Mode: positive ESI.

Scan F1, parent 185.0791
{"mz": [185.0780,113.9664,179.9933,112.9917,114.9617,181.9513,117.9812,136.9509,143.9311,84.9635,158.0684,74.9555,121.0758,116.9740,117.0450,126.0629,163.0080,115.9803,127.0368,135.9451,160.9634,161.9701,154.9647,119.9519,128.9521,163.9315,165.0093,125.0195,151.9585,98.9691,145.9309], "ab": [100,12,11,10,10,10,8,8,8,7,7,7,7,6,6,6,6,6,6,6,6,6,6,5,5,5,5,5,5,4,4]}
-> Tentative composition C7H14NaO4+. The call may need more than this one scan. RT 0.5 min.

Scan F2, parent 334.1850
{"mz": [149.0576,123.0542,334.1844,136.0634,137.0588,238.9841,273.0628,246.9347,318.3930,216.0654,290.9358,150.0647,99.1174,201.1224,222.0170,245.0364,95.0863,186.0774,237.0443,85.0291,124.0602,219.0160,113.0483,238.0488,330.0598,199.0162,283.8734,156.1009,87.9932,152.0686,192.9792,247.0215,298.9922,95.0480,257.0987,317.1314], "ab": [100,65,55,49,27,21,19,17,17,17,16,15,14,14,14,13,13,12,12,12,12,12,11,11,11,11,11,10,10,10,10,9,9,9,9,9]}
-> Small ions: 99.1174 C7H15+, 95.0863 C7H11+, 85.0291 C4H5O2+. No confident formula. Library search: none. RT 0.7 min.

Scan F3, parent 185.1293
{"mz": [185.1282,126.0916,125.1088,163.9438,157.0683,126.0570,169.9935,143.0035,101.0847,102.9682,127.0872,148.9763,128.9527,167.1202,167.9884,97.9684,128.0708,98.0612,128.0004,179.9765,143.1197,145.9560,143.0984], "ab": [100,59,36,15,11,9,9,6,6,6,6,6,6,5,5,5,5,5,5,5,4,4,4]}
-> C9H17N2O2+; most likely C9H16N2O2 as [M+H]+. No structure assigned. RT 0.8 min.

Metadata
Organism or sample type: Homo sapiens
Instrument: impact
Clinical group: healthy
Extract: ethanol-water (9:1)
Time: day 24
Method: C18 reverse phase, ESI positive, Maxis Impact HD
Material: feces
Title: Malawi Legume Study
MassIVE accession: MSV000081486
